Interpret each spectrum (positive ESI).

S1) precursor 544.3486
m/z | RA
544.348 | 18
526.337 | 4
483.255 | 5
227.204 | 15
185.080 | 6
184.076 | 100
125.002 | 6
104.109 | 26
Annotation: Likely the lipid LPC 20:4 (C28H50NO7P, [M+H]+). Estimated probability 0.87. Eluted at 412 s.
Peak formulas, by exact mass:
  104.109 C5H14NO+
  227.204 C14H27O2+
  526.337 C28H49NO6P+
  544.348 C28H51NO7P+ precursor

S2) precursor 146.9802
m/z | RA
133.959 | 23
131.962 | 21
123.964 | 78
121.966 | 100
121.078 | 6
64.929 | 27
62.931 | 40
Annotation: Likely inorganic or metal-containing ion. Estimated probability 0.80. Eluted at 790 s.

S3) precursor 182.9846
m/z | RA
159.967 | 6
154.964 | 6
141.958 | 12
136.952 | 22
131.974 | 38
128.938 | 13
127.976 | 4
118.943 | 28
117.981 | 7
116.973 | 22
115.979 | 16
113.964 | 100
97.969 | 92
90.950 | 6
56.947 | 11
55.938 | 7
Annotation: Likely inorganic or metal-containing ion. Estimated probability 0.80. Eluted at 799 s.

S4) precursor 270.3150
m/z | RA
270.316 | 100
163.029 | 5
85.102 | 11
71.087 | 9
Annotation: Ion formula probably C18H40N+. Likely class: Organonitrogen compounds. A better scan would help confirm this. Estimated probability 0.88. Eluted at 474 s.
Peak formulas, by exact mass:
  71.087 C5H11+
  85.102 C6H13+
  270.316 C18H40N+ precursor

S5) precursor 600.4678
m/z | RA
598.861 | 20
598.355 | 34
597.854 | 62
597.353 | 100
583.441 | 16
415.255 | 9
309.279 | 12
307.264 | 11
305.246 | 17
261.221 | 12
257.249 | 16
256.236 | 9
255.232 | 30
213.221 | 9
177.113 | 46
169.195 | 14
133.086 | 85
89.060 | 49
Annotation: Composition C30H66NO10+; not identified further. Likely class: Organooxygen compounds. Estimated probability 1.00. Eluted at 471 s.
Peak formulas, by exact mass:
  89.060 C4H9O2+
  169.195 C12H25+
  177.113 C8H17O4+
  213.221 C14H29O+
  255.232 C16H31O2+
  257.249 C16H33O2+
  261.221 C18H29O+
  305.246 C20H33O2+
  307.264 C20H35O2+
  309.279 C20H37O2+
  415.255 C18H39O10+
  583.441 C30H63O10+

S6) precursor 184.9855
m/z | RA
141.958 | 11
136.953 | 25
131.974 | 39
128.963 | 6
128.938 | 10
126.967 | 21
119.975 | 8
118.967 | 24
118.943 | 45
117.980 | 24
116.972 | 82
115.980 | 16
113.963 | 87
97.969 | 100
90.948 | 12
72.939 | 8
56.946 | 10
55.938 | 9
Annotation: Likely inorganic or metal-containing ion. Estimated probability 0.80. Eluted at 797 s.

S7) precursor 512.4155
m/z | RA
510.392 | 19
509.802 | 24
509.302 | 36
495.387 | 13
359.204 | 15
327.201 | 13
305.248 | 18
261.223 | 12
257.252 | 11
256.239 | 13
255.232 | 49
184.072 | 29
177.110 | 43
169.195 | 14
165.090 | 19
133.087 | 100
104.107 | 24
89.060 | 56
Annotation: Ion formula probably C26H58NO8+. Estimated probability 0.66. Eluted at 472 s.
Peak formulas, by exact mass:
  89.060 C4H9O2+
  165.090 C10H13O2+
  169.195 C12H25+
  255.232 C16H31O2+
  257.252 C16H33O2+
  261.223 C18H29O+
  327.201 C14H31O8+
  495.387 C26H55O8+

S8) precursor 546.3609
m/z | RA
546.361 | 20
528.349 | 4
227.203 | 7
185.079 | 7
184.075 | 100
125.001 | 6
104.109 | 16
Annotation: Likely the lipid LPC 20:3 (C28H52NO7P, [M+H]+). Estimated probability 0.72. Eluted at 424 s.
Peak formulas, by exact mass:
  104.109 C5H14NO+
  125.001 C2H6O4P+
  227.203 C14H27O2+
  528.349 C28H51NO6P+
  546.361 C28H53NO7P+ precursor

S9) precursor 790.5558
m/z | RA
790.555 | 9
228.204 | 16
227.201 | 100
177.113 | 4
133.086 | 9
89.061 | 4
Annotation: [M+NH4]+ of C38H76O15; probably CCCCCCCCCCCC(=O)OCCOCCOCCOCCOCCOCCOCCOCCOCCOCCOCCOCCOCCO or a near isomer. Likely class: Fatty Acyls. Estimated probability 0.74. Eluted at 448 s.
Ranked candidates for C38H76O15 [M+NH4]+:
  CCCCCCCCCCCC(=O)OCCOCCOCCOCCOCCOCCOCCOCCOCCOCCOCCOCCOCCO: 74%
  none of these: 26%
Peak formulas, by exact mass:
  89.061 C4H9O2+
  177.113 C8H17O4+
  227.201 C14H27O2+
  790.555 C38H80NO15+ precursor

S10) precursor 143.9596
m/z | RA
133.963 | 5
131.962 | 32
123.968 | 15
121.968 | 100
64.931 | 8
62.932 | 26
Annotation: Likely inorganic or metal-containing ion. Estimated probability 0.80. Eluted at 756 s.

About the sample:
Source given for the study: food metagenome
MS platform: maXis
Method: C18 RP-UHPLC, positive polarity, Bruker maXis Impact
Extract: ethanol
Material: pork product
Treatment: cooked
Dataset: GFOP - Food - Plate5 meat
